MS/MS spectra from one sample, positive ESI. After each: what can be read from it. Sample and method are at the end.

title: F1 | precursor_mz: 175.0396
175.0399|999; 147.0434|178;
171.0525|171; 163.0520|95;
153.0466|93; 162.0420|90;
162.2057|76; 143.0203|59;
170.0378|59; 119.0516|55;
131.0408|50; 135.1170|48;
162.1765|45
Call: Tentative composition C10H7O3+. This scan alone may not settle the call. Retention 8.2 min.

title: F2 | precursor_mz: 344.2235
299.1656|999 C19H23O3+ loss of C2H7N; 175.0393|993 C10H7O3+ loss of C11H23N;
231.1035|768; 176.0464|123;
147.0467|102; 300.1674|102;
327.1568|95; 335.1927|77;
232.1020|76; 305.0732|76;
243.1705|72; 274.0997|63;
311.1581|63; 248.0488|60;
342.2156|58; 149.0130|53;
201.0561|49 C12H9O3+ loss of C9H21N; 261.2418|49;
263.0211|49; 313.0589|47;
240.0537|46; 266.9225|46
Call: Ion formula C21H30NO3+; adduct and structure open. This scan alone may not settle the call. Retention 8.1 min.

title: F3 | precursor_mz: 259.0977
259.0976|999 precursor; 229.0507|251 C13H9O4+ loss of C2H6;
227.0720|89 C14H11O3+ loss of CH4O; 205.0535|80;
201.0569|61; 217.0526|49;
189.0546|46 C11H9O3+ loss of C4H6O; 244.0747|45;
217.0908|36; 215.0724|31;
161.0615|27; 203.0358|25;
202.0245|23; 210.0431|22;
231.0541|22; 213.0539|21 C13H9O3+ loss of C2H6O;
203.0703|21 C12H11O3+ loss of C3H4O; 243.0687|21;
202.0838|20; 173.0594|20 C11H9O2+ loss of C4H6O2;
198.0698|19; 229.0813|18
Call: Ion formula C15H15O4+; adduct and structure open. This scan alone may not settle the call. Retention 8.1 min.
Structure candidates for C15H14O4 [M+H]+, most likely first: 5-Methoxyseselin, COc1cc2c(c3oc(=O)ccc13)C=CC(C)(C)O2 (0.09); 5-hydroxy-2,2,8-trimethylpyrano[3,2-g]chromen-6-one, Cc1cc(=O)c2c(O)c3c(cc2o1)OC(C)(C)C=C3 (0.06); Ptaeroxylin, CC1=CCc2c(cc3oc(C)cc(=O)c3c2O)OC1 (0.04); other (0.81)

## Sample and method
Organism or sample type: Citrus sinensis
Instrument: maXis 4G
Preparation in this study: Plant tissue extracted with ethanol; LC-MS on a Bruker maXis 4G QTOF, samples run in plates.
Strain: Hamlin
Material: Roots
Genotype: rootstock: Swingle
Hlb disease rating: 3.5
Dataset: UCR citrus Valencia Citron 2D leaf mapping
